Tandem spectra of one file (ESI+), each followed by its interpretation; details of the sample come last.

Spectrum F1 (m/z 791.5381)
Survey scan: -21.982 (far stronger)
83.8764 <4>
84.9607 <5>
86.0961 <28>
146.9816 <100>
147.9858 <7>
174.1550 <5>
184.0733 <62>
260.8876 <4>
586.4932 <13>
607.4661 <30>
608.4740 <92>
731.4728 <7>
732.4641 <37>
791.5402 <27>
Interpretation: Tentative composition C43H78NNaO8P+. Elutes at 9.3 min. Energy setting: 30.

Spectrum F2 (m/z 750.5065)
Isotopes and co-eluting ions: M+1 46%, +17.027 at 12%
81.0695 <19> C6H9+
91.0540 <10> C7H7+
95.0856 <24> C7H11+
97.0649 <9> C6H9O+
109.1005 <9> C8H13+
121.1009 <20> C9H13+
131.0859 <11> C10H11+
135.1184 <10>
184.0732 <10> C5H15NO4P+
325.2740 <67> C20H37O3+
609.4891 <100>
610.4968 <17>
Interpretation: Composition C42H73NO8P+; not identified further. Likely class: Glycerophospholipids. Elutes at 9.4 min. Energy setting: 30.

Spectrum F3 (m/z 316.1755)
111.0432 <100> C6H7O2+
113.0595 <86> C6H9O2+
149.0962 <78> C10H13O+
Interpretation: Tentative composition C15H26NO6+. The spectrum may be mixed. Elutes at 9.3 min. Energy setting: 30.

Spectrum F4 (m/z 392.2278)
57.0698 <11> C4H9+
65.9817 <7>
71.0855 <19> C5H11+
88.1122 <6>
89.9038 <6>
97.0643 <10> C6H9O+
113.0592 <11> C6H9O2+
149.0230 <100> C8H5O3+
150.0272 <46>
167.0343 <12> C8H7O4+
169.1043 <7>
357.3666 <6>
Interpretation: Tentative composition C18H34NO8+. This spectrum alone may not be enough to confirm it. The spectrum may be mixed. Elutes at 9.4 min. Energy setting: 30.

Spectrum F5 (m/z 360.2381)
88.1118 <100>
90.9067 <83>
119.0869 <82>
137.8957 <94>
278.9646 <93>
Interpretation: Tentative composition C18H34NO6+. Another ion of the same compound would help confirm this. Some main peaks are unassigned, so the spectrum may be mixed. The spectrum may be mixed. Elutes at 9.3 min. Energy setting: 30.

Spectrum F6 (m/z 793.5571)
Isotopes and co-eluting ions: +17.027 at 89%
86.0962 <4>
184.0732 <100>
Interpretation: Tentative composition C45H79NO8P+. Elutes at 9.3 min. Energy setting: 30.

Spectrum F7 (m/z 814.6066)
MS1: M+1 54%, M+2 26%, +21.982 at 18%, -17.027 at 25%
86.0962 <4> C5H12N+
184.0732 <100> C5H15NO4P+
756.5610 <6>
Interpretation: Tentative composition C44H85N3O8P+. Another ion of the same compound would help confirm this. Elutes at 9.2 min. Energy setting: 30.

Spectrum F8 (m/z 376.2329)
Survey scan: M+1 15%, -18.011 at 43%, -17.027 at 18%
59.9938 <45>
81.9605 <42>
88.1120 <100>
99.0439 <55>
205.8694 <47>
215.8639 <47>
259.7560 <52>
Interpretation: Tentative composition C18H34NO7+. This scan alone may not settle the call. Some main peaks are unassigned, so the spectrum may be mixed. Elutes at 9.3 min. Energy setting: 30.

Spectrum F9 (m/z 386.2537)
88.1120 <100> C5H14N+
97.0654 <37> C6H9O+
109.0647 <39> C7H9O+
155.0146 <32>
208.1381 <39>
237.2437 <33>
274.3013 <37>
312.3660 <33>
Interpretation: Tentative composition C20H36NO6+. This scan alone may not settle the call. The spectrum may be mixed. Elutes at 9.3 min. Energy setting: 30.

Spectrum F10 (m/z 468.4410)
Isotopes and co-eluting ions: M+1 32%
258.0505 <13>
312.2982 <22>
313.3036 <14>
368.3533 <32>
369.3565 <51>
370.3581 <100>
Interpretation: Tentative composition C29H58NO3+. Elutes at 9.3 min. Energy setting: 30.

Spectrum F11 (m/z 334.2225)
97.0644 <100> C6H9O+
99.0438 <92> C5H7O2+
113.0599 <80> C6H9O2+
115.0750 <100> C6H11O2+
325.0220 <64>
Interpretation: Composition C16H32NO6+; not identified further. This scan alone may not settle the call. The spectrum may be mixed. Elutes at 9.4 min. Energy setting: 30.

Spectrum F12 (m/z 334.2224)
97.0644 <100> C6H9O+
97.9768 <48>
111.0795 <44> C7H11O+
113.0598 <98> C6H9O2+
115.0749 <50> C6H11O2+
131.0703 <57> C6H11O3+
Interpretation: Likely formula C16H28O6 ([M+NH4]+, ion C16H32NO6+). The spectrum may be mixed. Elutes at 9.3 min. Energy setting: 30.

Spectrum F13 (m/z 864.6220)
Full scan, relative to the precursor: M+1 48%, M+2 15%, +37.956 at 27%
184.0732 <100> C5H15NO4P+
806.5743 <6>
Interpretation: Tentative composition C48H87N3O8P+. Another ion of the same compound would help confirm this. Elutes at 9.3 min. Energy setting: 30.

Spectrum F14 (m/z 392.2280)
57.0698 <12> C4H9+
71.0854 <12> C5H11+
88.1122 <11>
97.0648 <9> C6H9O+
149.0229 <100> C8H5O3+
150.0266 <53>
167.0338 <13> C8H7O4+
168.0367 <5>
182.9660 <5>
Interpretation: Tentative composition C18H34NO8+. This spectrum alone may not be enough to confirm it. The spectrum may be mixed. Elutes at 9.3 min. Energy setting: 30.

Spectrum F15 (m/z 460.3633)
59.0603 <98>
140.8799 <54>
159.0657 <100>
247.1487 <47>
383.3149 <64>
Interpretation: Tentative composition C25H50NO6+. The spectrum may be mixed. Elutes at 9.3 min. Energy setting: 30.

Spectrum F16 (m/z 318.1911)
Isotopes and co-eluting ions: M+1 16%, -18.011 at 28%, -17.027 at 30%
97.0645 <54> C6H9O+
99.0441 <100> C5H7O2+
115.0754 <64> C6H11O2+
126.0608 <44>
157.0857 <55> C8H13O3+
208.7807 <43>
Interpretation: Likely formula C15H24O6 ([M+NH4]+, ion C15H28NO6+). Elutes at 9.3 min. Energy setting: 30.

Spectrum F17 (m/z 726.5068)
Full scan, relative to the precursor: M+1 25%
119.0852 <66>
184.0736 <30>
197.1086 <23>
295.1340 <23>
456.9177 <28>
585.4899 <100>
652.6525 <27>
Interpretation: Tentative composition C40H73NO8P+. Elutes at 9.3 min. Energy setting: 30.

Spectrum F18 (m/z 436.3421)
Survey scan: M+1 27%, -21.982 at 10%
97.0647 <30> C6H9O+
99.9048 <21>
107.1380 <25>
149.0236 <100> C8H5O3+
303.7207 <21>
376.6511 <22>
Interpretation: Tentative composition C26H46NO4+. Elutes at 9.3 min. Energy setting: 30.

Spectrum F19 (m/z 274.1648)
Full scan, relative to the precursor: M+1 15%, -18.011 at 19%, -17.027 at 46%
101.0591 <60> C5H9O2+
111.0802 <74> C7H11O+
193.1233 <100>
221.1172 <52> C13H17O3+ (2 H2O + NH3 lost)
239.1268 <60> C13H19O4+ (H2O + NH3 lost)
Interpretation: Composition C13H24NO5+; not identified further. This scan alone may not settle the call. Elutes at 9.3 min. Energy setting: 30.

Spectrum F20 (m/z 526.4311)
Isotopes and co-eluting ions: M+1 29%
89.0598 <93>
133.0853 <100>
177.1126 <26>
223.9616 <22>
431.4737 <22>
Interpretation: Tentative composition C27H60NO8+. Elutes at 9.3 min. Energy setting: 30.

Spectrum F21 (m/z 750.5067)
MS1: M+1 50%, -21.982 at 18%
93.0697 <21> C7H9+
95.0858 <20> C7H11+
98.0351 <18>
184.0735 <37> C5H15NO4P+
325.2756 <51> C23H35N+•
489.5679 <25>
609.4844 <100>
Interpretation: Composition C42H73NO8P+; not identified further. Elutes at 9.3 min. Energy setting: 30.

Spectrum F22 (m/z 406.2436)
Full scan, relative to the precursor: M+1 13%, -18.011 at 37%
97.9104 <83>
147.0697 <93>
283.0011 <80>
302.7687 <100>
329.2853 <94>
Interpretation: Tentative composition C19H36NO8+. This scan alone may not settle the call. Some main peaks are unassigned, so the spectrum may be mixed. Elutes at 9.3 min. Energy setting: 30.

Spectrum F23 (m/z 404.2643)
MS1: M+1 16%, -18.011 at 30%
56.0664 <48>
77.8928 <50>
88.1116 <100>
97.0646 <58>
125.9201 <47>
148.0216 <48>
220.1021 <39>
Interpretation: Tentative composition C20H38NO7+. This scan alone may not settle the call. Some main peaks are unassigned, so the spectrum may be mixed. Elutes at 9.2 min. Energy setting: 30.

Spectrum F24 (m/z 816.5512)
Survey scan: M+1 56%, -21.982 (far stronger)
86.0965 <20> C5H12N+
123.1172 <7> C9H15+
146.9815 <64> C2H5NaO4P+
157.8394 <5>
184.0733 <100>
595.7546 <5>
611.5080 <19>
633.4827 <70>
634.4984 <9>
757.4778 <20> C42H71NaO8P+ (C3H9N lost)
816.5560 <13> C45H80NNaO8P+ precursor
Interpretation: Tentative composition C45H80NNaO8P+. Elutes at 9.3 min. Energy setting: 30.

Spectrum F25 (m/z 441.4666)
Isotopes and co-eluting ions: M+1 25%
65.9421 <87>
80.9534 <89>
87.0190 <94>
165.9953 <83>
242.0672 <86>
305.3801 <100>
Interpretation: Tentative composition C29H61O2+. This scan alone may not settle the call. Some main peaks are unassigned, so the spectrum may be mixed. Elutes at 9.3 min. Energy setting: 30.

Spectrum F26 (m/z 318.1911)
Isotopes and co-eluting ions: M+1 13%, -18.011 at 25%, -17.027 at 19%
97.0645 <50> C6H9O+
99.0441 <100> C5H7O2+
104.9372 <45>
115.0755 <81> C6H11O2+
Interpretation: Tentative composition C15H28NO6+. Elutes at 9.2 min. Energy setting: 30.

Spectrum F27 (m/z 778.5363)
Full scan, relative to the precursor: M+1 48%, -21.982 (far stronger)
86.0965 <23> C5H12N+
146.9818 <100> C2H5NaO4P+
184.0738 <25>
202.1057 <9>
421.7206 <7>
573.4911 <23> C40H63NO+•
595.4702 <67>
609.4921 <10>
719.4593 <31> C39H69NaO8P+ (C3H9N lost)
778.5391 <22> C42H78NNaO8P+ precursor
Interpretation: Tentative composition C42H78NNaO8P+. Elutes at 9.3 min. Energy setting: 30.

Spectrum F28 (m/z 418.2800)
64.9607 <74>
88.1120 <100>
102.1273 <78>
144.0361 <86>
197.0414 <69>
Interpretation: Tentative composition C21H40NO7+. This scan alone may not settle the call. Some main peaks are unassigned, so the spectrum may be mixed. The spectrum may be mixed. Elutes at 9.2 min. Energy setting: 30.

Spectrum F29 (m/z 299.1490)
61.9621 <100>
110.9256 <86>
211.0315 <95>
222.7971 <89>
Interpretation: Tentative composition C15H23O6+. Another ion of the same compound would help confirm this. Some main peaks are unassigned, so the spectrum may be mixed. The spectrum may be mixed. Elutes at 9.3 min. Energy setting: 30.

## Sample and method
Source: Caenorhabditis elegans
MS platform: Thermo Orbitrap ID-X Tribrid
Method: positive mode lipidomics, C18
Medium: NGM plates with OP50, 51 mM NaCl
Genotype: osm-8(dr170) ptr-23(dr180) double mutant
Time: day 1 adult
Material: whole worms (day 1 adults)
Run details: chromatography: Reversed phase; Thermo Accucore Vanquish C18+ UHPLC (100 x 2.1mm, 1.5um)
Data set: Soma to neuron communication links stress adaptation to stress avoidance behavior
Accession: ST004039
